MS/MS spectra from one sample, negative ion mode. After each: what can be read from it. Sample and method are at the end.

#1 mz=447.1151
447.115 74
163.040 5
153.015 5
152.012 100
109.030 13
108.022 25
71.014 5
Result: Ion C18H23O13-, likely [M-H]- of C18H24O13; structure open. Estimated probability 0.82.
Chance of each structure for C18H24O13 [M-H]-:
- O=C(O)c1cc(OC2OC(CO)C(O)C(O)C2OC2OCC(O)(CO)C2O)ccc1O, p=0.11
- O=C(O)c1cc(OC2OCC(OC3OC(CO)C(O)C(O)C3O)C(O)C2O)ccc1O (in silico), p=0.05
- O=C(O)c1ccc(OC2OC(COC3OCC(O)C(O)C3O)C(O)C(O)C2O)c(O)c1, p=0.04
- O=C(O)c1cc(OC2OC(COC3OCC(O)(CO)C3O)C(O)C(O)C2O)ccc1O (in silico), p=0.03
- not listed, p=0.77
Annotated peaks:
- 447.115 precursor
- 163.040 C9H7O3-
- 109.030 C6H5O2-
- 71.014 C3H3O2-

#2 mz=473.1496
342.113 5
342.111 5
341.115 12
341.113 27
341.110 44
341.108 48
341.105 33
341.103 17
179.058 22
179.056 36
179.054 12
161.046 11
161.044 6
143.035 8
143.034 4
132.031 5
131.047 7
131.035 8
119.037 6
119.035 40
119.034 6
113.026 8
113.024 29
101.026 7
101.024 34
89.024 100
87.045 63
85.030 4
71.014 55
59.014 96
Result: Tentative composition C17H29O15-. Estimated probability 0.58.
Annotated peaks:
- 341.113 C12H21O11-
- 341.110 C12H21O11-
- 341.108 C12H21O11-
- 341.105 C12H21O11-
- 119.037 C4H7O4-
- 119.035 C4H7O4-
- 119.034 C4H7O4-
- 113.026 C5H5O3-
- 113.024 C5H5O3-
- 101.026 C4H5O3-
- 101.024 C4H5O3-
- 89.024 C3H5O3-
- 87.045 C4H7O2-
- 85.030 C4H5O2-
- 71.014 C3H3O2-
- 59.014 C2H3O2-

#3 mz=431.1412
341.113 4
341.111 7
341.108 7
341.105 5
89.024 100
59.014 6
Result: Tentative composition C15H27O14-. Estimated probability 0.77.
Annotated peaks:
- 341.113 C12H21O11- (C3H6O3 lost)
- 341.111 C12H21O11- (C3H6O3 lost)
- 341.108 C12H21O11- (C3H6O3 lost)
- 341.105 C12H21O11- (C3H6O3 lost)
- 89.024 C3H5O3-
- 59.014 C2H3O2-

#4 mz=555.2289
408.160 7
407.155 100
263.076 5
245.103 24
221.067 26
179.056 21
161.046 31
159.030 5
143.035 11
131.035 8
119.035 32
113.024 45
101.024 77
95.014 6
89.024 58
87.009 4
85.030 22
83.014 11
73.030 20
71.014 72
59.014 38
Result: Tentative composition C23H39O15-. Estimated probability 0.58.
Annotated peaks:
- 407.155 C17H27O11-
- 263.076 C10H15O8-
- 245.103 C11H17O6-
- 119.035 C4H7O4-
- 113.024 C5H5O3-
- 101.024 C4H5O3-
- 95.014 C5H3O2-
- 89.024 C3H5O3-
- 87.009 C3H3O3-
- 85.030 C4H5O2-
- 83.014 C4H3O2-
- 73.030 C3H5O2-
- 71.014 C3H3O2-
- 59.014 C2H3O2-

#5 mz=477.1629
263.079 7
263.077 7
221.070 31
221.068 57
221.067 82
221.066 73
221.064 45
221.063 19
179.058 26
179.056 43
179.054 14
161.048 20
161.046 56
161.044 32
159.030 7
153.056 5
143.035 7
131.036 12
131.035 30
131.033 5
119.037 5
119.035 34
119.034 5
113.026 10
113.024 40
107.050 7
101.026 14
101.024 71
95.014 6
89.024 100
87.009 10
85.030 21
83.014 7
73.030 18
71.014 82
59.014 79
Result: Tentative composition C20H29O13-. Estimated probability 0.86.
Annotated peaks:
- 263.079 C10H15O8-
- 263.077 C10H15O8-
- 153.056 C8H9O3-
- 119.037 C4H7O4-
- 119.035 C4H7O4-
- 119.034 C4H7O4-
- 113.026 C5H5O3-
- 113.024 C5H5O3-
- 107.050 C7H7O-
- 101.026 C4H5O3-
- 101.024 C4H5O3-
- 95.014 C5H3O2-
- 89.024 C3H5O3-
- 87.009 C3H3O3-
- 85.030 C4H5O2-
- 83.014 C4H3O2-
- 73.030 C3H5O2-
- 71.014 C3H3O2-
- 59.014 C2H3O2-

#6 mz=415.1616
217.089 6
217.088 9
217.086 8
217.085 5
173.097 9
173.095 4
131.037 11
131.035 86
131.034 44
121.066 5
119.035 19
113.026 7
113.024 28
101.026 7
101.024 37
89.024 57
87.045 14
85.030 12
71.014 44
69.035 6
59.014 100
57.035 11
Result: Ion C19H27O10-, likely [M-H]- of C19H28O10; structure open. Estimated probability 0.84.
Annotated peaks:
- 217.089 C13H13O3-
- 217.088 C13H13O3-
- 217.086 C13H13O3-
- 217.085 C13H13O3-
- 173.097 C12H13O-
- 173.095 C12H13O-
- 121.066 C8H9O-
- 119.035 C4H7O4-
- 113.026 C5H5O3-
- 113.024 C5H5O3-
- 101.026 C4H5O3-
- 101.024 C4H5O3-
- 89.024 C3H5O3-
- 87.045 C4H7O2-
- 85.030 C4H5O2-
- 71.014 C3H3O2-
- 69.035 C4H5O-
- 59.014 C2H3O2-
- 57.035 C3H5O-

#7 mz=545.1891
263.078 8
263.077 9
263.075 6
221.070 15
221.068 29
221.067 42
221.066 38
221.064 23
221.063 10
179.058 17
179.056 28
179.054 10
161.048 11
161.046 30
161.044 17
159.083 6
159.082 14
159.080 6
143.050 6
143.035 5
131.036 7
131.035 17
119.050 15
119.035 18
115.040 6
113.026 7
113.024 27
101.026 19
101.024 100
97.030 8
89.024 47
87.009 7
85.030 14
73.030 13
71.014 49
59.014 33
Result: Tentative composition C24H33O14-. Estimated probability 0.60.
Annotated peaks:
- 263.078 C10H15O8-
- 263.077 C10H15O8-
- 263.075 C10H15O8-
- 159.083 C11H11O-
- 159.082 C11H11O-
- 159.080 C11H11O-
- 119.050 C8H7O-
- 119.035 C4H7O4-
- 115.040 C5H7O3-
- 113.026 C5H5O3-
- 113.024 C5H5O3-
- 101.026 C4H5O3-
- 101.024 C4H5O3-
- 97.030 C5H5O2-
- 89.024 C3H5O3-
- 87.009 C3H3O3-
- 85.030 C4H5O2-
- 73.030 C3H5O2-
- 71.014 C3H3O2-
- 59.014 C2H3O2-

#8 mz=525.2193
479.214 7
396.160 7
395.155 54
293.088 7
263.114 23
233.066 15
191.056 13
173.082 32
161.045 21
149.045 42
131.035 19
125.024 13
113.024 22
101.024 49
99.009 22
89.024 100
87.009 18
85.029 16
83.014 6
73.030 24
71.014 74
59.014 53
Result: Tentative composition C22H37O14-. Estimated probability 0.60.
Annotated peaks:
- 479.214 C21H35O12- (CH2O2 lost)
- 395.155 C16H27O11-
- 293.088 C11H17O9-
- 263.114 C11H19O7-
- 233.066 C9H13O7-
- 191.056 C7H11O6-
- 173.082 C8H13O4-
- 125.024 C6H5O3-
- 113.024 C5H5O3-
- 101.024 C4H5O3-
- 99.009 C4H3O3-
- 89.024 C3H5O3-
- 87.009 C3H3O3-
- 85.029 C4H5O2-
- 83.014 C4H3O2-
- 73.030 C3H5O2-
- 71.014 C3H3O2-
- 59.014 C2H3O2-

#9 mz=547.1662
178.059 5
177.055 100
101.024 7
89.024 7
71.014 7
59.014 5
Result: Tentative composition C23H31O15-. Estimated probability 0.58.
Annotated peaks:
- 177.055 C10H9O3-
- 101.024 C4H5O3-
- 89.024 C3H5O3-
- 71.014 C3H3O2-
- 59.014 C2H3O2-

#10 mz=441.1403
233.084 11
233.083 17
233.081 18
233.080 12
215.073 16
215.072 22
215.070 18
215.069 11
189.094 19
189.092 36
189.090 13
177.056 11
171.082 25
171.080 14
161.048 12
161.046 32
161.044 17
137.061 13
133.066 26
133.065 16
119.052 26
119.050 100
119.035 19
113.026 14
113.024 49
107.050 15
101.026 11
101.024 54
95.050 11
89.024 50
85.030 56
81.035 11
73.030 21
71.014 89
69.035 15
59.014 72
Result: Tentative composition C20H25O11-. Estimated probability 0.61.
Annotated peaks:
- 233.084 C13H13O4-
- 233.083 C13H13O4-
- 233.081 C13H13O4-
- 233.080 C13H13O4-
- 215.073 C13H11O3-
- 215.072 C13H11O3-
- 215.070 C13H11O3-
- 215.069 C13H11O3-
- 189.094 C12H13O2-
- 189.092 C12H13O2-
- 189.090 C12H13O2-
- 177.056 C10H9O3-
- 171.082 C12H11O-
- 171.080 C12H11O-
- 137.061 C8H9O2-
- 133.066 C9H9O-
- 133.065 C9H9O-
- 119.052 C8H7O-
- 119.050 C8H7O-
- 119.035 C4H7O4-
- 113.026 C5H5O3-
- 113.024 C5H5O3-
- 107.050 C7H7O-
- 101.026 C4H5O3-
- 101.024 C4H5O3-
- 95.050 C6H7O-
- 89.024 C3H5O3-
- 85.030 C4H5O2-
- 81.035 C5H5O-
- 73.030 C3H5O2-
- 71.014 C3H3O2-
- 69.035 C4H5O-
- 59.014 C2H3O2-

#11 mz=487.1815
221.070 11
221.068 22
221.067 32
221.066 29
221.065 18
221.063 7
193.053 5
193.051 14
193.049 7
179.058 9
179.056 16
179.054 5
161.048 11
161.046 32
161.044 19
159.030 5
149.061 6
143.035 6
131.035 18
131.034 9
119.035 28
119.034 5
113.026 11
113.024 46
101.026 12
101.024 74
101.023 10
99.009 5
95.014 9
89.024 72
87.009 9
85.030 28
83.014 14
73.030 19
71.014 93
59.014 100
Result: Tentative composition C22H31O12-. Estimated probability 0.87.
Annotated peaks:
- 193.053 C10H9O4-
- 193.051 C10H9O4-
- 193.049 C10H9O4-
- 119.035 C4H7O4-
- 119.034 C4H7O4-
- 113.026 C5H5O3-
- 113.024 C5H5O3-
- 101.026 C4H5O3-
- 101.024 C4H5O3-
- 101.023 C4H5O3-
- 99.009 C4H3O3-
- 95.014 C5H3O2-
- 89.024 C3H5O3-
- 87.009 C3H3O3-
- 85.030 C4H5O2-
- 83.014 C4H3O2-
- 73.030 C3H5O2-
- 71.014 C3H3O2-
- 59.014 C2H3O2-

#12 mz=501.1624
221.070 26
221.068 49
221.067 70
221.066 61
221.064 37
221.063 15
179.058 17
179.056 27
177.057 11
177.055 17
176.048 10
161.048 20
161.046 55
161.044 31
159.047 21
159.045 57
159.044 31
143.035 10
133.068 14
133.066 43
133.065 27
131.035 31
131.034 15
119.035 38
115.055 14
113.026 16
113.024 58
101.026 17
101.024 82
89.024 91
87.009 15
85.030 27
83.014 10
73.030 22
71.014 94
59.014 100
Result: Ion C22H29O13-, likely [M-H]- of C22H30O13; structure open. Estimated probability 0.89.
Annotated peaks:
- 177.057 C10H9O3-
- 177.055 C10H9O3-
- 159.047 C10H7O2-
- 159.045 C10H7O2-
- 133.068 C9H9O-
- 133.066 C9H9O-
- 133.065 C9H9O-
- 119.035 C4H7O4-
- 115.055 C9H7-
- 113.026 C5H5O3-
- 113.024 C5H5O3-
- 101.026 C4H5O3-
- 101.024 C4H5O3-
- 89.024 C3H5O3-
- 87.009 C3H3O3-
- 85.030 C4H5O2-
- 83.014 C4H3O2-
- 73.030 C3H5O2-
- 71.014 C3H3O2-
- 59.014 C2H3O2-

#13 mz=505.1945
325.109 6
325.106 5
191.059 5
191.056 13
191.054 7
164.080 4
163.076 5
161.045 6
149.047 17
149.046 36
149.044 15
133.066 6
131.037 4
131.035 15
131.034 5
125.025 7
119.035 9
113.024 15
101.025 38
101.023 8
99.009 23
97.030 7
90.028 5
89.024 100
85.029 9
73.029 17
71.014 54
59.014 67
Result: Ion C22H33O13-, likely [M+HCOO]- of C21H32O11; structure open. Estimated probability 0.72.
Annotated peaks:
- 325.109 C19H17O5-
- 325.106 C19H17O5-
- 191.056 C7H11O6-
- 191.054 C7H11O6-
- 163.076 C10H11O2-
- 133.066 C9H9O-
- 125.025 C6H5O3-
- 119.035 C4H7O4-
- 113.024 C5H5O3-
- 101.025 C4H5O3-
- 101.023 C4H5O3-
- 99.009 C4H3O3-
- 97.030 C5H5O2-
- 89.024 C3H5O3-
- 85.029 C4H5O2-
- 73.029 C3H5O2-
- 71.014 C3H3O2-
- 59.014 C2H3O2-

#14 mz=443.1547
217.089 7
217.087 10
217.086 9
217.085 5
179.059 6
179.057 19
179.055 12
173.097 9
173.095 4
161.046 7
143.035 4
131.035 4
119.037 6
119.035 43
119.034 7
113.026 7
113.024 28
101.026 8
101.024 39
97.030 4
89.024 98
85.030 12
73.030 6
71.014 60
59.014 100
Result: Tentative composition C20H27O11-. Estimated probability 0.78.
Annotated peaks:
- 217.089 C13H13O3-
- 217.087 C13H13O3-
- 217.086 C13H13O3-
- 217.085 C13H13O3-
- 173.097 C12H13O-
- 173.095 C12H13O-
- 119.037 C4H7O4-
- 119.035 C4H7O4-
- 119.034 C4H7O4-
- 113.026 C5H5O3-
- 113.024 C5H5O3-
- 101.026 C4H5O3-
- 101.024 C4H5O3-
- 97.030 C5H5O2-
- 89.024 C3H5O3-
- 85.030 C4H5O2-
- 73.030 C3H5O2-
- 71.014 C3H3O2-
- 59.014 C2H3O2-

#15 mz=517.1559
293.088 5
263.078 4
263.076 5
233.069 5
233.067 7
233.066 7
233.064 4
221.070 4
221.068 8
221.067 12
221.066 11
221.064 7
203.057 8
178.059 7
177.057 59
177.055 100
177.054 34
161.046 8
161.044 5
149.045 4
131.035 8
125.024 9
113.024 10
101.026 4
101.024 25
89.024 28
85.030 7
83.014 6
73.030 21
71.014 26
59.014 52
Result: Tentative composition C22H29O14-. Estimated probability 0.60.
Annotated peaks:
- 293.088 C11H17O9-
- 263.078 C10H15O8-
- 263.076 C10H15O8-
- 233.069 C9H13O7-
- 233.067 C9H13O7-
- 233.066 C9H13O7-
- 233.064 C9H13O7-
- 203.057 C8H11O6-
- 177.057 C10H9O3-
- 177.055 C10H9O3-
- 125.024 C6H5O3-
- 113.024 C5H5O3-
- 101.026 C4H5O3-
- 101.024 C4H5O3-
- 89.024 C3H5O3-
- 85.030 C4H5O2-
- 83.014 C4H3O2-
- 73.030 C3H5O2-
- 71.014 C3H3O2-
- 59.014 C2H3O2-

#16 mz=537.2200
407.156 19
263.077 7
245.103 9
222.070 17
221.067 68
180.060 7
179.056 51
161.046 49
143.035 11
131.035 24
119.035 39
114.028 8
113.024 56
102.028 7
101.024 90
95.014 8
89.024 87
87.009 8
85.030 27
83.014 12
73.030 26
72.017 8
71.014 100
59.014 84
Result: Tentative composition C23H37O14-. Estimated probability 0.59.
Annotated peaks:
- 407.156 C17H27O11-
- 263.077 C10H15O8-
- 245.103 C11H17O6-
- 119.035 C4H7O4-
- 113.024 C5H5O3-
- 101.024 C4H5O3-
- 95.014 C5H3O2-
- 89.024 C3H5O3-
- 87.009 C3H3O3-
- 85.030 C4H5O2-
- 83.014 C4H3O2-
- 73.030 C3H5O2-
- 71.014 C3H3O2-
- 59.014 C2H3O2-
